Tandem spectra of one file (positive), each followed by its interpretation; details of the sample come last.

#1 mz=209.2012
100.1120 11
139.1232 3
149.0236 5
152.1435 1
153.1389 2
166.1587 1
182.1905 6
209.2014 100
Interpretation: Ion C13H25N2+, likely [M+H]+ of C13H24N2; structure open. Observed at 1449 s.
Peaks:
  209.2014 C13H25N2+ (precursor)
  182.1905 C12H24N+
  166.1587 C11H20N+
  153.1389 C9H17N2+
  152.1435 C10H18N+
  139.1232 C8H15N2+
  100.1120 C6H14N+

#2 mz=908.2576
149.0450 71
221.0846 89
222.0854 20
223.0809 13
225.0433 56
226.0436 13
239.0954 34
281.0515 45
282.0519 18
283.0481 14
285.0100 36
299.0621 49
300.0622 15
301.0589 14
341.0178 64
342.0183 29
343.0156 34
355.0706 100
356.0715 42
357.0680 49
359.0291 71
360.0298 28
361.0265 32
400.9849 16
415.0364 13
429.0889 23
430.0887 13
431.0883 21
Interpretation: Small ions: 149.0450 C5H9O5+. Observed at 1455 s.

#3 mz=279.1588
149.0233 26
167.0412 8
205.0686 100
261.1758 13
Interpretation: Ion C16H23O4+, likely [M+H]+ of C16H22O4; structure open. Much of the strong signal is not assigned to this ion. Observed at 1457 s.

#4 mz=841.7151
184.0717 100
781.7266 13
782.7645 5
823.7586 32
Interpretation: Ion formula C49H98N2O6P+; adduct and structure open. This scan alone may not settle the call. Observed at 1459 s.

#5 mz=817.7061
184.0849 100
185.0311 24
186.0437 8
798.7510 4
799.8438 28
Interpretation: Likely the lipid SM 42:1;O2 (C47H95N2O6P, [M+H]+). What was isolated is the M+2 isotope of that ion. Observed at 1462 s.

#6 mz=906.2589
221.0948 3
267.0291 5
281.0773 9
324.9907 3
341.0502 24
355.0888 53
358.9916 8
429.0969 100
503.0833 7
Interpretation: Likely siloxane background ion. This scan alone may not settle the call. Observed at 1464 s.

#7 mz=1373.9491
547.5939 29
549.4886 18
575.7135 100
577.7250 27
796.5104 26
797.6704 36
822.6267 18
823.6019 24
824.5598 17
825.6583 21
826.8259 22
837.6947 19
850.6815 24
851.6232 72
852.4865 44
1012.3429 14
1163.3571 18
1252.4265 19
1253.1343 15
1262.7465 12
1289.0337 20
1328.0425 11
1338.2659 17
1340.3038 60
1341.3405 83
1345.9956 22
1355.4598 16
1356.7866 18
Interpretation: Best ion formula, uncertain: C75H139O17P2+. This ion alone may not settle the call. Observed at 1469 s.

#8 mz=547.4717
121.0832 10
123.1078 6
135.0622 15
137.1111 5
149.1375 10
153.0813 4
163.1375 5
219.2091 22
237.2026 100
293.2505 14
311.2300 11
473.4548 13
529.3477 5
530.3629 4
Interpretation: Best ion formula, uncertain: C35H63O4+. This scan alone may not settle the call. Much of the strong signal is not assigned to this ion. Observed at 1471 s.

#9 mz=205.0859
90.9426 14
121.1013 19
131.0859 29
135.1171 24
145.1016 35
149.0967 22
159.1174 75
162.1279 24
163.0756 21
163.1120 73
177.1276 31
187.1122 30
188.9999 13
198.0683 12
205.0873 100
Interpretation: Best ion formula, uncertain: C12H13O3+. This scan alone may not settle the call. Observed at 1473 s.

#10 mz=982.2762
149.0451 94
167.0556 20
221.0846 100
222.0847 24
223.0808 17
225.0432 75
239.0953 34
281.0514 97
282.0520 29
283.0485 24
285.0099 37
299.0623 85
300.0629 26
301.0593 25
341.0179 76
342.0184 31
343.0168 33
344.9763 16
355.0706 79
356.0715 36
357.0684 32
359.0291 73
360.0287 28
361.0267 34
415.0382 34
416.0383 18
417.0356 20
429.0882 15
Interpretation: Small ions: 149.0451 C5H9O5+. Observed at 1483 s.

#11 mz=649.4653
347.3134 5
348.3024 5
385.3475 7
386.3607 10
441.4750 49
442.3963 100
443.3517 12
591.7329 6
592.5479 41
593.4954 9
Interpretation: Best ion formula, uncertain: C42H64O3P+. What was isolated is the M+2 isotope of that ion. Observed at 1487 s.

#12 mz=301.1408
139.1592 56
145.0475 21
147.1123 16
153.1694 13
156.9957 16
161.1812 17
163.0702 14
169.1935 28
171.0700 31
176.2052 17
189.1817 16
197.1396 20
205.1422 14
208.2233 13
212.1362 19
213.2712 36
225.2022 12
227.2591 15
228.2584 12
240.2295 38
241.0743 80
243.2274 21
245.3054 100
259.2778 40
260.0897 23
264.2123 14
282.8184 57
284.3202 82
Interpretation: Best ion formula, uncertain: C16H22NaO4+. This scan alone may not settle the call. Much of the strong signal is not assigned to this ion. Observed at 1489 s.

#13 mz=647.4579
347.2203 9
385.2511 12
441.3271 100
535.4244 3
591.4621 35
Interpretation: Tentatively Irgafos 168, CC(C)(C)c1ccc(OP(Oc2ccc(C(C)(C)C)cc2C(C)(C)C)Oc2ccc(C(C)(C)C)cc2C(C)(C)C)c(C(C)(C)C)c1 (C42H63O3P, [M+H]+). This scan alone may not settle the call. Observed at 1496 s.
Candidates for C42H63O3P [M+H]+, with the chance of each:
  Irgafos 168, CC(C)(C)c1ccc(OP(Oc2ccc(C(C)(C)C)cc2C(C)(C)C)Oc2ccc(C(C)(C)C)cc2C(C)(C)C)c(C(C)(C)C)c1, p=0.65
  something else, p=0.35

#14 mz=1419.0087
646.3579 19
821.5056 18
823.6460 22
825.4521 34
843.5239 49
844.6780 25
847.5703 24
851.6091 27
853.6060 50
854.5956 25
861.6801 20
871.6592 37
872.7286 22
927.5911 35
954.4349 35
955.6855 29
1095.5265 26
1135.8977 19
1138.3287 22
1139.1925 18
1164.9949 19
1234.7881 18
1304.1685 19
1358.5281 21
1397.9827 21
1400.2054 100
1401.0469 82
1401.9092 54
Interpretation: Best ion formula, uncertain: C77H146NO17P2+. This ion alone may not settle the call. Much of the strong signal is not assigned to this ion. Observed at 1499 s.

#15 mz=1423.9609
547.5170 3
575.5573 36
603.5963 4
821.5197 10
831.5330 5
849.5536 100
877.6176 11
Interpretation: Best ion formula, uncertain: C77H142NaO17P2+. This scan alone may not settle the call. Much of the strong signal is not assigned to this ion. Observed at 1500 s.

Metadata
Organism or sample type: Homo sapiens
Acquired on: LTQ Orbitrap Velos
Treatment: Ebola virus infection
Method: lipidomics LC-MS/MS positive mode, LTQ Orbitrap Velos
Extract: chloroform/methanol lipid phase (MPLEx)
Material: hepatocarcinoma cell line cells
Time: 0 h
Dataset: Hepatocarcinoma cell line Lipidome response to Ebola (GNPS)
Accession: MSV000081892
